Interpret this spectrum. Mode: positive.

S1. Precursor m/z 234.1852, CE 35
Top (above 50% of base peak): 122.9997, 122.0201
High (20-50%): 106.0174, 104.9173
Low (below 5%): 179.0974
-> Ion formula probably C15H24NO+. A better scan would help confirm this. Some main peaks are unassigned, so the spectrum may be mixed. RT = 80.3 min

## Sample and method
Listed for the study as a whole: Petroselinum crispum, blank sample
MS platform: LTQ-FT (Thermo Fisher Scientific)
This injection: cultivar: Paramount; organism: Petroselinum crispum; tissue: shoot; treatment: greenhouse grown, 34S labeled
Data set: LC-MS analysis of parsley
